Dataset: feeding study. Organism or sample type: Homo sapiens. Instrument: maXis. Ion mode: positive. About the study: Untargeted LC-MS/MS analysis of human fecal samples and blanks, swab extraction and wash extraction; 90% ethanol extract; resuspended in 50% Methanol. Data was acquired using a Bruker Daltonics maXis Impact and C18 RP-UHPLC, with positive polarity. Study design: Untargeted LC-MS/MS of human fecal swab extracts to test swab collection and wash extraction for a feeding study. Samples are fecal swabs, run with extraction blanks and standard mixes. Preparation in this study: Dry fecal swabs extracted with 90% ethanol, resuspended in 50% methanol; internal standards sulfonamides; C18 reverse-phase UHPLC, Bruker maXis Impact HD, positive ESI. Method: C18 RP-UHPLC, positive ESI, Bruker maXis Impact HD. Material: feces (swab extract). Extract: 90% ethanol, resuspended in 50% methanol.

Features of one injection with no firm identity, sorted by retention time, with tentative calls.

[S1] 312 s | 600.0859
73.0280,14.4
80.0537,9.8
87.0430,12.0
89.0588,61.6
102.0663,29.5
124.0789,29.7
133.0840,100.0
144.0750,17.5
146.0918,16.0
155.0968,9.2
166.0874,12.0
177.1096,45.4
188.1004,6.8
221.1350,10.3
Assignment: Small ions: 144.0750 C5H10N3O2+, 89.0588 C4H9O2+, 87.0430 C4H7O2+, 73.0280 C3H5O2+. Often a marker: 89.0588 (polyethylene glycol unit); isomers are possible. Formula: undetermined. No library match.

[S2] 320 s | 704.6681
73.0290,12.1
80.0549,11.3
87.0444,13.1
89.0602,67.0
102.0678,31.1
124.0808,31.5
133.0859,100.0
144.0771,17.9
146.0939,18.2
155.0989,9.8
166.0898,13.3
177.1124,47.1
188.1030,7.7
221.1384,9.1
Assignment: Small ions: 133.0859 C6H13O3+, 89.0602 C4H9O2+, 87.0444 C4H7O2+, 73.0290 C3H5O2+. Often a marker: 133.0859 (polyethylene glycol unit), 89.0602 (polyethylene glycol unit); isomers are possible. Formula: undetermined. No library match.

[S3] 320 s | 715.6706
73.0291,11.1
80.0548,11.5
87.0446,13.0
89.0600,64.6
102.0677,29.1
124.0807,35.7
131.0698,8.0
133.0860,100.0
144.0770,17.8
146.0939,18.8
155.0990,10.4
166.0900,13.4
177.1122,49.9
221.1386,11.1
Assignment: Small ions: 133.0860 C6H13O3+, 131.0698 C6H11O3+, 89.0600 C4H9O2+, 87.0446 C4H7O2+. Often a marker: 133.0860 (polyethylene glycol unit), 89.0600 (polyethylene glycol unit); isomers are possible. Formula: undetermined. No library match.

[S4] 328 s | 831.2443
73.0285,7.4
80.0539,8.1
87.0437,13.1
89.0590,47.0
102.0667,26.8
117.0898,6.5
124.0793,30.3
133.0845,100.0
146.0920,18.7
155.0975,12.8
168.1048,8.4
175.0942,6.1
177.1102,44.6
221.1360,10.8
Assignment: Small ions: 89.0590 C4H9O2+, 87.0437 C4H7O2+, 73.0285 C3H5O2+. Often a marker: 89.0590 (polyethylene glycol unit); isomers are possible. Formula: undetermined. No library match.

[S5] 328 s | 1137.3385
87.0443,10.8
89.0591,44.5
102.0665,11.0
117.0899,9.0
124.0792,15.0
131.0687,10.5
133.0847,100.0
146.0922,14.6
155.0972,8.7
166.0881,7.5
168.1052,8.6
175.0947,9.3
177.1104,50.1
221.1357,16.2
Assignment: Small ions: 89.0591 C4H9O2+, 87.0443 C4H7O2+. Often a marker: 89.0591 (polyethylene glycol unit); isomers are possible. Formula: undetermined. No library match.

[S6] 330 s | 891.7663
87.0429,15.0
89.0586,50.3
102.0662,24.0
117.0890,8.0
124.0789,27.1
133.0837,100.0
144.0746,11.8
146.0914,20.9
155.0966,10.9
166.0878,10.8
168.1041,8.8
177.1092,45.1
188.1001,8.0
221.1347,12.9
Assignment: Small ions: 89.0586 C4H9O2+, 87.0429 C4H7O2+. Often a marker: 89.0586 (polyethylene glycol unit); isomers are possible. Formula: undetermined. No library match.

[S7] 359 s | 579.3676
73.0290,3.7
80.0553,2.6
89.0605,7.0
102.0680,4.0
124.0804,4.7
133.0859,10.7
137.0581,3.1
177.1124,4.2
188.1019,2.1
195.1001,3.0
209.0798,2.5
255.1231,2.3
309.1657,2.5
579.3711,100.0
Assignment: Small ions: 133.0859 C6H13O3+, 73.0290 C3H5O2+. Often a marker: 133.0859 (polyethylene glycol unit); isomers are possible. Formula: undetermined. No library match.

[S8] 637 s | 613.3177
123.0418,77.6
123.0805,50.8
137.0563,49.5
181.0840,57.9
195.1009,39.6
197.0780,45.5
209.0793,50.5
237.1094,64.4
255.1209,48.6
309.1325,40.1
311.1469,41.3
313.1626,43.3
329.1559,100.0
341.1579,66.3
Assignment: Small ions: 123.0805 C8H11O+. Formula: undetermined. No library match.
